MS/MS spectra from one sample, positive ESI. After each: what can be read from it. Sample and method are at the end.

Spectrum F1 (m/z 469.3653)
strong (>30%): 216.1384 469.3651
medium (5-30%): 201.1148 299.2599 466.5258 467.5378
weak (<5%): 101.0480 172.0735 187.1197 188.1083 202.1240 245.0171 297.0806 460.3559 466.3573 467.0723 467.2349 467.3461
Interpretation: Not annotated. Observed at 752 s.

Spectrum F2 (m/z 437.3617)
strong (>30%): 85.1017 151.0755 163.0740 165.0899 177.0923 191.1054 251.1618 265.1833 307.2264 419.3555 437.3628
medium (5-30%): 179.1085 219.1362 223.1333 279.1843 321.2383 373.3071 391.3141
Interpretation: Ion formula probably C27H49O4+. Observed at 751 s.

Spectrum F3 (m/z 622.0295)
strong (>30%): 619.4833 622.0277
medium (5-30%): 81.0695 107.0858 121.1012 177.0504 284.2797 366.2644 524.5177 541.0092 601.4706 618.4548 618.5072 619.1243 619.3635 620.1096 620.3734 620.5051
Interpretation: Small ions: 121.1012 C9H13+, 107.0858 C8H11+, 81.0695 C6H9+. Observed at 734 s.

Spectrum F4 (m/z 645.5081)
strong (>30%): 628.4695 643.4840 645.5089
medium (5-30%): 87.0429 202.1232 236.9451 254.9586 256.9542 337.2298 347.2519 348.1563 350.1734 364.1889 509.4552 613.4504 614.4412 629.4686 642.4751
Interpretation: Ion formula probably C40H69O6+. Observed at 745 s.

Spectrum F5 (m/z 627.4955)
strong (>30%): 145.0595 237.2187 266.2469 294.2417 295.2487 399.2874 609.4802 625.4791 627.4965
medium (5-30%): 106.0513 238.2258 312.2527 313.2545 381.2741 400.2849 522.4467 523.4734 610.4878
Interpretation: C35H67N2O7+; most likely C35H66N2O7 as [M+H]+. No structure assigned. Observed at 748 s.

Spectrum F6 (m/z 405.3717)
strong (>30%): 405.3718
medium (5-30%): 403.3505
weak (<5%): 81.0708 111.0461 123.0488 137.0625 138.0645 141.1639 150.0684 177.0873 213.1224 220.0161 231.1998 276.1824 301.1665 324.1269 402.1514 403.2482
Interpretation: Ion formula probably C27H49O2+. A better scan would help confirm this. Observed at 758 s.

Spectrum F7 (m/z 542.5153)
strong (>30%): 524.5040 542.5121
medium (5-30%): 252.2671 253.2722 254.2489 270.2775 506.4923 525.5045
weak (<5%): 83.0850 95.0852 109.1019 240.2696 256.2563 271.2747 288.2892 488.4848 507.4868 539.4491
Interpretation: C33H68NO4+; most likely C33H67NO4 as [M+H]+. No structure assigned. Observed at 747 s.

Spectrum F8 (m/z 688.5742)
strong (>30%): 508.5070 [C33H66NO2+ (C6H12O6 lost)] 526.5197 [C33H68NO3+ (C6H10O5 lost)] 527.5218
medium (5-30%): 87.0451 184.0721 240.2732 242.2440 270.2798 [C17H36NO+] 284.2935 [C18H38NO+] 509.4712 [C36H61O+ (C3H17NO7 lost)] 509.5098 528.5258 547.4653 685.4578 685.4957 685.5615 686.5012 688.5804
Interpretation: Ion formula probably C39H78NO8+. A better scan would help confirm this. (p = 0.72). Observed at 734 s.

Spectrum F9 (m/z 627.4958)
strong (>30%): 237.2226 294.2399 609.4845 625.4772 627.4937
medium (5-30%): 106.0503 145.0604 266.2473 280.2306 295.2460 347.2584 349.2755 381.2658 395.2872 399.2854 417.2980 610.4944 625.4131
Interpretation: Ion formula probably C35H67N2O7+. A better scan would help confirm this. Observed at 742 s.

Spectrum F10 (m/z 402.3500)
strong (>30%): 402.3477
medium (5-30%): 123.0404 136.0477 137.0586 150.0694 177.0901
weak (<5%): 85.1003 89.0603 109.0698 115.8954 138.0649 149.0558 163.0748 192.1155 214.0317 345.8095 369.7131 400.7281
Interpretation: Unknown. Observed at 760 s.

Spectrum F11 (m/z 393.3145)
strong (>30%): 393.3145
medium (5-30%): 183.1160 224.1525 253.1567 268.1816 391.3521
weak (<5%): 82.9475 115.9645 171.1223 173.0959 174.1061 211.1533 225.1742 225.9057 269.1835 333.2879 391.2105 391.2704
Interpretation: Ion formula probably C28H41O+. Observed at 738 s.

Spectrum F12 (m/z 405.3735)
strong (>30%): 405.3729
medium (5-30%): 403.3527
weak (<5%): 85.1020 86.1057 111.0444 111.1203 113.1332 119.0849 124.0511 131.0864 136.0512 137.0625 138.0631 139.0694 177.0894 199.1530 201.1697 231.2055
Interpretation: Ion formula probably C27H49O2+. A better scan would help confirm this. Observed at 760 s.

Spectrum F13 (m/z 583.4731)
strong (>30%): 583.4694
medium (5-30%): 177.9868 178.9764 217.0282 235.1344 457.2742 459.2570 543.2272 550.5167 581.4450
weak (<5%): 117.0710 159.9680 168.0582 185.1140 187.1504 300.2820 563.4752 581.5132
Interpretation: No confident match or formula. Observed at 742 s.

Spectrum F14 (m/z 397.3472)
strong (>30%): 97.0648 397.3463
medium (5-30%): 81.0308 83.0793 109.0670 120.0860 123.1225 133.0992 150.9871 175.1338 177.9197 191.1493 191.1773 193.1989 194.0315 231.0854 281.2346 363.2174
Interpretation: Ion formula probably C28H45O+. A better scan would help confirm this. Observed at 746 s.

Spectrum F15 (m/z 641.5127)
strong (>30%): 145.0603 [C5H9N2O3+] 237.2211 [C16H29O+] 266.2487 294.2424 [C18H32NO2+] 536.4648 [C33H62NO4+ (C3H7NO3 lost)] 623.4984 [C36H67N2O6+ (H2O lost)] 641.5107 [C36H69N2O7+ (precursor)]
medium (5-30%): 106.0490 [C3H8NO3+] 238.2230 295.2457 312.2560 [C21H32N2+•] 330.2686 381.2708 399.2843 [C21H39N2O5+] 417.2947 [C21H41N2O6+] 624.5089 [C36H68N2O6+•] 625.5100 639.4926
Interpretation: C36H69N2O7+; most likely C36H68N2O7 as [M+H]+. No structure assigned. Likely class: Carboxylic acids and derivatives. (p = 0.98). Observed at 760 s.
Possible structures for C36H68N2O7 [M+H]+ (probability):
Topostin D (D640), CCCCCCCCCCCCCC(CC(=O)NCC(=O)NC(CO)C(=O)O)OC(=O)CCCCCCCCCCCC(C)C 0.14
CC(C)CCCCCCCCCCCC(=O)OC(CCCCCCCCCCC(C)C)CC(=O)NCC(=O)NC(CO)C(=O)O 0.14
NAGlySer 15:0/16:0, CCCCCCCCCCCCCCC(=O)OC(CCCCCCCC)CCCCCCC(=O)NCC(=O)NC(CO)C(=O)O 0.04
something else 0.68

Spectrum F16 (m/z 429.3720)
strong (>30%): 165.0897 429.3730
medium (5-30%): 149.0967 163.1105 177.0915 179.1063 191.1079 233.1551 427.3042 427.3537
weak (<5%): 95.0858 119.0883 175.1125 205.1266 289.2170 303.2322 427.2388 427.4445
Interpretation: Ion formula C29H49O2+; adduct and structure open. Observed at 749 s.

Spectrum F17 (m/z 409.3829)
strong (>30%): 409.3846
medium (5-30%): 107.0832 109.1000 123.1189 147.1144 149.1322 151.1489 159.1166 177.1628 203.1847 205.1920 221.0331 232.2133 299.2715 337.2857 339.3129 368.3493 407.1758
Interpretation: Ion formula probably C30H49+. A better scan would help confirm this. Observed at 750 s.

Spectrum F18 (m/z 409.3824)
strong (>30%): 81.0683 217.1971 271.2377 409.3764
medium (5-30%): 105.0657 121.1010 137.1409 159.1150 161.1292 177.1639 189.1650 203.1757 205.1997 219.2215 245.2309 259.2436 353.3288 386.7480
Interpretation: Small ions: 121.1010 C9H13+, 105.0657 C3H9N2O2+. Observed at 748 s.

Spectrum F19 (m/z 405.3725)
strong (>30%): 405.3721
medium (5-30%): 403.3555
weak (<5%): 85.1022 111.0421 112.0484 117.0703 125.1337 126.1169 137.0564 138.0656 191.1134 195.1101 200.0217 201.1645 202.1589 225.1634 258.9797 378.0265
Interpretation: Ion formula probably C27H49O2+. A better scan would help confirm this. Observed at 759 s.

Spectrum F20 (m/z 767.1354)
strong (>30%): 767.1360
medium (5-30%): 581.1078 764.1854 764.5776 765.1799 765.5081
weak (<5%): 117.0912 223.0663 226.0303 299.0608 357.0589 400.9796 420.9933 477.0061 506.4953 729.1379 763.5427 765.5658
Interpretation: Small ions: 117.0912 C6H13O2+. Observed at 751 s.

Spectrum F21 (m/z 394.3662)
strong (>30%): 350.3420 [C23H44NO+ (C2H4O lost)]
medium (5-30%): 81.0704 [C6H9+] 83.0797 95.0836 109.0984 123.0841 136.1192 147.1140 158.1039 241.1577 245.1421 247.2335 249.2248 333.3166 350.9987 351.3467 356.3058 377.3216
Interpretation: Ion formula probably C25H48NO2+. A better scan would help confirm this. (p = 0.74). Observed at 759 s.

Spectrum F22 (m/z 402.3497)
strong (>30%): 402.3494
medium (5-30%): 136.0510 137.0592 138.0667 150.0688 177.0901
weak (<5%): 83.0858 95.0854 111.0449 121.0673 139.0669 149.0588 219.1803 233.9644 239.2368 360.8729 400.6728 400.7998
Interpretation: Small ions: 95.0854 C7H11+, 83.0858 C6H11+. Observed at 758 s.

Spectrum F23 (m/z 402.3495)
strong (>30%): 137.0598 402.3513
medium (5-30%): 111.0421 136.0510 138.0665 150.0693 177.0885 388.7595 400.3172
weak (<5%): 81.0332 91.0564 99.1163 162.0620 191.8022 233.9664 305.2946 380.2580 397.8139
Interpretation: Small ions: 137.0598 C8H9O2+, 99.1163 C7H15+, 81.0332 C5H5O+. Observed at 758 s.

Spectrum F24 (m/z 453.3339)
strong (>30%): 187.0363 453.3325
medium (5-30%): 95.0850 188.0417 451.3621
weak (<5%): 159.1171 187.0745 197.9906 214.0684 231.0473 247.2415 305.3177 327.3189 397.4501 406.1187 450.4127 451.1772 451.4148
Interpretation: Small ions: 159.1171 C12H15+, 95.0850 C7H11+. Observed at 756 s.

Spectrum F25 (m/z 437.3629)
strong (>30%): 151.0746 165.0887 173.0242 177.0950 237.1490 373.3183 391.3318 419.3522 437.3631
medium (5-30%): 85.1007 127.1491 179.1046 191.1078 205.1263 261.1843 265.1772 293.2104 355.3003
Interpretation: Precursor loses H2O to 419.3522. Small ions: 85.1007 C6H13+. Observed at 750 s.

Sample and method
Species: Mus musculus
Mass spectrometer: maXis
Preparation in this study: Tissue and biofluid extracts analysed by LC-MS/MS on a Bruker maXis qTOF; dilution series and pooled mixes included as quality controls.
Sample: material: feces; treatment: poly I:C, Streptococcus
Study: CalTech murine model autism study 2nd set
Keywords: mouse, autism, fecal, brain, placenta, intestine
